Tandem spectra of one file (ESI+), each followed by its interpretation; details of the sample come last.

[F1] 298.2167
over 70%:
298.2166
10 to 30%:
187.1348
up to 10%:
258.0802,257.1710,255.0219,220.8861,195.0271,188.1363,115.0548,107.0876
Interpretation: Best ion formula, uncertain: C20H28NO+. Eluted at 4.1 min.

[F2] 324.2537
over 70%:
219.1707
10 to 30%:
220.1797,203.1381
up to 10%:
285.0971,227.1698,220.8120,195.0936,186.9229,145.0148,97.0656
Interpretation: Best ion formula, uncertain: C19H34NO3+. Some main peaks are unassigned, so the spectrum may be mixed. Eluted at 4.1 min.

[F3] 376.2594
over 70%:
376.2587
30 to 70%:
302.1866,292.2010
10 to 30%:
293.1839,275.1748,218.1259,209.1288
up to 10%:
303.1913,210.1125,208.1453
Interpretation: Main product ions: 302.1866 C17H24N3O2+, 292.2010 C16H26N3O2+, 275.1748 C16H23N2O2+, 209.1288 C11H17N2O2+. [M+H]+ of C21H33N3O3; best candidate, uncertain: CC(C)(C)C(=O)Nc1cc(NC(=O)C(C)(C)C)cc(NC(=O)C(C)(C)C)c1. Eluted at 5.2 min.
Ranked candidates for C21H33N3O3 [M+H]+: 69% CC(C)(C)C(=O)Nc1cc(NC(=O)C(C)(C)C)cc(NC(=O)C(C)(C)C)c1 | 31% something else

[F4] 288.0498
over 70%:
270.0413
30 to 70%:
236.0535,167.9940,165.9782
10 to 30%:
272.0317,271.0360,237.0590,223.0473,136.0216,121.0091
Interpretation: Assigned ions: 270.0413 C15H12NS2+, 236.0535 C15H10NS+, 167.9940 C7H6NS2+, 165.9782 C7H4NS2+, 136.0216 C7H6NS+. [M+H]+ of C15H13NOS2; best candidate, uncertain: 2-(1,3-benzothiazol-2-ylsulfanyl)-1-phenylethanol, OC(CSc1nc2ccccc2s1)c1ccccc1. Eluted at 5.5 min.
Ranked candidates for C15H13NOS2 [M+H]+: 59% 2-(1,3-benzothiazol-2-ylsulfanyl)-1-phenylethanol, OC(CSc1nc2ccccc2s1)c1ccccc1 | 41% something else

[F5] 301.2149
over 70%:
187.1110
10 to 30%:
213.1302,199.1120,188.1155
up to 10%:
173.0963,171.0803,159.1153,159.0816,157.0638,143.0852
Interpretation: Fragment formulas: 199.1120 C14H15O+, 187.1110 C13H15O+, 171.0803 C12H11O+, 143.0852 C11H11+. C20H29O2+; most likely C20H28O2 as [M+H]+. No structure assigned. Eluted at 5.9 min.
Ranked candidates for C20H28O2 [M+H]+: 24% 7-oxodehydroabietinol, CC(C)c1ccc2c(c1)C(=O)CC1C(C)(CO)CCCC21C | 76% something else

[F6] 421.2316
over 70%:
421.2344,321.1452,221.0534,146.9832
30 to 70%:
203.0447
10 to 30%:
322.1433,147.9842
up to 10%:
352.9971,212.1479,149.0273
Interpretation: The ion is C18H39NaO7P+. A better scan would help confirm this. Eluted at 6.3 min.

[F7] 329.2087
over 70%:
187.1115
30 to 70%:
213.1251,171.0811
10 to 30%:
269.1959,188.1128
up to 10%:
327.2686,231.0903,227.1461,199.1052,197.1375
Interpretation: Best ion formula, uncertain: C19H30NaO3+. Another ion of the same compound would help confirm this. Eluted at 6.7 min.

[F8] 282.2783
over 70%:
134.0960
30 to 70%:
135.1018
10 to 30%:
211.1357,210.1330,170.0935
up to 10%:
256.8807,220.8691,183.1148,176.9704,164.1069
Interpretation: No confident formula. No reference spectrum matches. Eluted at 7.6 min.

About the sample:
Source given for the study: Coral
Mass spectrometer: Q Exactive
Study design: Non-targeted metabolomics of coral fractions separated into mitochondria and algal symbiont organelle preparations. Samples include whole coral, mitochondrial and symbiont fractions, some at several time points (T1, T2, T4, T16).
Title: Coral Organelles
Keywords: Coral, non-targted metabolomics
